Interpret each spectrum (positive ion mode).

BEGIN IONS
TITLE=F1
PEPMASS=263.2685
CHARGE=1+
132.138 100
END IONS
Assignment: Ion formula probably C14H35N2O2+. Retention 1740 s.
Fragment ions: 132.138: C7H18NO+

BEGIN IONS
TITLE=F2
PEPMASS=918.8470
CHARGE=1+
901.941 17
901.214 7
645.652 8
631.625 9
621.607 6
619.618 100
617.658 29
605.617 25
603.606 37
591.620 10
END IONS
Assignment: The ion is C58H112NO6+. Retention 1752 s.

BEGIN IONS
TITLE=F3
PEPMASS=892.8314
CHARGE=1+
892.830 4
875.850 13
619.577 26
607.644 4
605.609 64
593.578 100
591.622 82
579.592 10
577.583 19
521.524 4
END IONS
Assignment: Ion formula probably C56H110NO6+. This scan alone may not settle the call. Retention 1754 s.

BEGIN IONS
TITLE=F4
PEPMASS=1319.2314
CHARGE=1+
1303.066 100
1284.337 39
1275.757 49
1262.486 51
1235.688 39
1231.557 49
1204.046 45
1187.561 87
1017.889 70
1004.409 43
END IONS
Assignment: The ion is C90H160NO4+. This ion alone may not settle the call. Much of the strong signal is not assigned to this ion. Retention 1762 s.

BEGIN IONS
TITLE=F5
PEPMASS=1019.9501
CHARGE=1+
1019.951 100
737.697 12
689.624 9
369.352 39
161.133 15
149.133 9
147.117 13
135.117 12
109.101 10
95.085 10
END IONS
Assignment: Ion C72H123O2+, likely [M+H]+ of C72H122O2; structure open. This scan alone may not settle the call. Retention 1762 s.
Fragment ions: 95.085: C7H11+ | 109.101: C8H13+ | 135.117: C10H15+ | 147.117: C11H15+ | 149.133: C11H17+ | 161.133: C12H17+ | 369.352: C27H45+ | 689.624: C48H81O2+ | 737.697: C54H89+ | 1019.951: C72H123O2+ (precursor)
Structure candidates for C72H122O2 [M+H]+, most likely first: 25% CC(C)CCCC(C)C1CCC2C3CC=C4CC(CCCCCCCCC=CCCCCCCCC(=O)OC5CCC6(C)C(=CCC7C6CCC6(C)C(C(C)CCCC(C)C)CCC76)C5)CCC4(C)C3CCC12C | 75% other

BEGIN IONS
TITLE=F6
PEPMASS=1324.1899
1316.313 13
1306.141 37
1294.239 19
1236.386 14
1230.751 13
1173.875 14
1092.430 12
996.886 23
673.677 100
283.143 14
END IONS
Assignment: The ion is C90H156NaO4+. This ion alone may not settle the call. Retention 1764 s.

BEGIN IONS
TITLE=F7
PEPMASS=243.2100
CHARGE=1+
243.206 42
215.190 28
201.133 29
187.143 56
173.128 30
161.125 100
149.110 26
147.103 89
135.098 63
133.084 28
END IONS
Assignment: The ion is C18H27+. This scan alone may not settle the call. Much of the strong signal is not assigned to this ion. Retention 1764 s.

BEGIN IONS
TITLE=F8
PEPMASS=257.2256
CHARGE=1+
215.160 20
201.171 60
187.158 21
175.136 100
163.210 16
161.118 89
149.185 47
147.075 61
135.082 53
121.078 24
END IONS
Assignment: The ion is C19H29+. This scan alone may not settle the call. Much of the strong signal is not assigned to this ion. Retention 1764 s.

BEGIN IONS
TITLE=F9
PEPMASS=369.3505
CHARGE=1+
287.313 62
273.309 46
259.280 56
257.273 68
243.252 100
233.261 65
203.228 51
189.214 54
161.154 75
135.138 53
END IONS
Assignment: The ion is C27H45+. This scan alone may not settle the call. Much of the strong signal is not assigned to this ion. Retention 1769 s.

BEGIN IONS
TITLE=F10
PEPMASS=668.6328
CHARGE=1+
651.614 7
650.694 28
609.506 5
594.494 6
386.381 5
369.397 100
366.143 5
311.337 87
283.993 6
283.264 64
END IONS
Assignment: Ion formula probably C45H82NO2+. Retention 1769 s.
Fragment ions: 283.264: C18H35O2+

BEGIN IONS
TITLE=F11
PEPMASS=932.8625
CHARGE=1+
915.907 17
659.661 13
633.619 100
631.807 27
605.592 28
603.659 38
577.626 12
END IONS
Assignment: Ion formula probably C59H114NO6+. Retention 1769 s.

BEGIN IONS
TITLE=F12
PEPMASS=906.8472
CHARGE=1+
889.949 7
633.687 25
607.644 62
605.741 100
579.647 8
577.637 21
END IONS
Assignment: Ion formula probably C57H112NO6+. Retention 1771 s.

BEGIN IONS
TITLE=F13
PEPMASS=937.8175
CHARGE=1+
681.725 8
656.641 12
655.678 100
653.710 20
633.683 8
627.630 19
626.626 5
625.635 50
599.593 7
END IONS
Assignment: The ion is C59H110NaO6+. This scan alone may not settle the call. Retention 1771 s.

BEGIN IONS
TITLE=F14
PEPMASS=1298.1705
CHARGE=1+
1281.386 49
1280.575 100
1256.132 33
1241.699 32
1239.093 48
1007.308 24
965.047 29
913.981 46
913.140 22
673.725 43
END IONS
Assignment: Ion formula probably C90H153O4+. This ion alone may not settle the call. Retention 1772 s.

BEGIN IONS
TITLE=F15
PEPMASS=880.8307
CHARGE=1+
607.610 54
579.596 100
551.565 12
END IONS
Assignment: Ion formula probably C55H110NO6+. This scan alone may not settle the call. Retention 1773 s.

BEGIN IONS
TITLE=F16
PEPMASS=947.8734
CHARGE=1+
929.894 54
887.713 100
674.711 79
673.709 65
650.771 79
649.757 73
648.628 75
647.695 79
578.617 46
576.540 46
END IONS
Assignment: Ion formula probably C59H115N2O6+. This scan alone may not settle the call. Retention 1776 s.

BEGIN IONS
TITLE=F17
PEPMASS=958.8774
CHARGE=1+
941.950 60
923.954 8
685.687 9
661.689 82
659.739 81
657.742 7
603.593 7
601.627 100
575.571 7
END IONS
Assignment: The ion is C61H116NO6+. This scan alone may not settle the call. Retention 1777 s.

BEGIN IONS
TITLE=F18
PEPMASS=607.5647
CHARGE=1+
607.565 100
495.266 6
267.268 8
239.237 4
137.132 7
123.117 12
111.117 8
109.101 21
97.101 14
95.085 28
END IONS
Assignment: The ion is C39H75O4+. Likely class: Glycerolipids. Retention 1780 s.
Fragment ions: 95.085: C7H11+ | 97.101: C7H13+ | 109.101: C8H13+ | 111.117: C8H15+ | 123.117: C9H15+ | 137.132: C10H17+ | 239.237: C16H31O+ | 267.268: C18H35O+ | 607.565: C39H75O4+ (precursor)

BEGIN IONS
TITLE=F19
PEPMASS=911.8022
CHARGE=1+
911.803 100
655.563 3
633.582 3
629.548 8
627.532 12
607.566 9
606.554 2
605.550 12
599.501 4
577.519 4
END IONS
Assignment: Ion C57H108NaO6+, likely [M+Na]+ of C57H108O6; structure open. Likely class: Glycerolipids. Retention 1783 s.
Fragment ions: 577.519: C37H69O4+ | 599.501: C37H68NaO4+ | 605.550: C39H73O4+ | 607.566: C39H75O4+ | 627.532: C39H72NaO4+ | 633.582: C41H77O4+ | 655.563: C41H76NaO4+ | 911.803: C57H108NaO6+ (precursor)

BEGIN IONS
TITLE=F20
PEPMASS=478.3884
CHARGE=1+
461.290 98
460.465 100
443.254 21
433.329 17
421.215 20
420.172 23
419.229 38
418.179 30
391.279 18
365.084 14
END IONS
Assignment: Ion formula probably C29H52NO4+. Retention 1811 s.

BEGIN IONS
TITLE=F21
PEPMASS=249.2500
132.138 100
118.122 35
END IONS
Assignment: Unknown. Retention 1821 s.

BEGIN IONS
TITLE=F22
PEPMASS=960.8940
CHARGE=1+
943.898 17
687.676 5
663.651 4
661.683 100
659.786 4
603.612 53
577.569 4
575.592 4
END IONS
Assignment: Ion formula probably C61H118NO6+. Retention 1824 s.
Fragment ions: 661.683: C45H89O2+

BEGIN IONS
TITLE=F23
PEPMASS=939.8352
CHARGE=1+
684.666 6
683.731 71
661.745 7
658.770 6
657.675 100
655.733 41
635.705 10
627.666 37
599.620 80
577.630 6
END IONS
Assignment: The ion is C59H112NaO6+. This scan alone may not settle the call. Retention 1824 s.

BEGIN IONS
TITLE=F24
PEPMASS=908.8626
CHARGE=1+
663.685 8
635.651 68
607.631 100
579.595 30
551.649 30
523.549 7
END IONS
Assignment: Ion formula probably C57H114NO6+. Retention 1825 s.

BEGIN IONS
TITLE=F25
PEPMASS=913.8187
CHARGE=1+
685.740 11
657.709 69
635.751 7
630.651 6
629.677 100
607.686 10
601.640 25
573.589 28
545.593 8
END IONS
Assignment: Ion formula probably C57H110NaO6+. This scan alone may not settle the call. Retention 1829 s.

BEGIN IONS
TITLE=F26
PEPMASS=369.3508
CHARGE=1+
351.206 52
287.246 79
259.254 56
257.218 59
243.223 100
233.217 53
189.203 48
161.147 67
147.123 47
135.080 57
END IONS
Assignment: Ion formula probably C27H45+. This scan alone may not settle the call. Much of the strong signal is not assigned to this ion. Retention 1836 s.

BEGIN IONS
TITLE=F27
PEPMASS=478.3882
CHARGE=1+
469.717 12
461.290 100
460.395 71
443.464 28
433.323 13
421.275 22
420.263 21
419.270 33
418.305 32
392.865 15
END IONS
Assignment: Ion formula probably C29H52NO4+. This scan alone may not settle the call. Retention 1862 s.

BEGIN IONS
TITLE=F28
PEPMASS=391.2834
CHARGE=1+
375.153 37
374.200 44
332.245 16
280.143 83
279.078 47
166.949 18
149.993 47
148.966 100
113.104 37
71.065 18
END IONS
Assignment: The ion is C24H39O4+. This scan alone may not settle the call. Much of the strong signal is not assigned to this ion. Retention 1864 s.

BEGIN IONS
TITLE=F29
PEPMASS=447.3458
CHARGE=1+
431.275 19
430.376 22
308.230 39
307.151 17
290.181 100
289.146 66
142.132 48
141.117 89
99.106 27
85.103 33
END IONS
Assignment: Ion formula probably C28H47O4+. Much of the strong signal is not assigned to this ion. Retention 1865 s.

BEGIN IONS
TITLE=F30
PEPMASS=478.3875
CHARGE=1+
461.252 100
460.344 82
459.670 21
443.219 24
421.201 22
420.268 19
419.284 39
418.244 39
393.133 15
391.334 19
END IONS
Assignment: Ion formula probably C29H52NO4+. This scan alone may not settle the call. Retention 1903 s.

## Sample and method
Sample origin: Homo sapiens
Instrument: LTQ Velos ETD
Preparation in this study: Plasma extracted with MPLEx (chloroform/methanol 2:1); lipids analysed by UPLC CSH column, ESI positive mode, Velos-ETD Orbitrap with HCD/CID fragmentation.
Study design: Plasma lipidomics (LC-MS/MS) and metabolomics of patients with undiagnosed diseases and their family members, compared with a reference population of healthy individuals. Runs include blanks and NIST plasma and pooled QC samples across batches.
Material: blood plasma
Method: LC-MS/MS lipidomics, positive mode
Project: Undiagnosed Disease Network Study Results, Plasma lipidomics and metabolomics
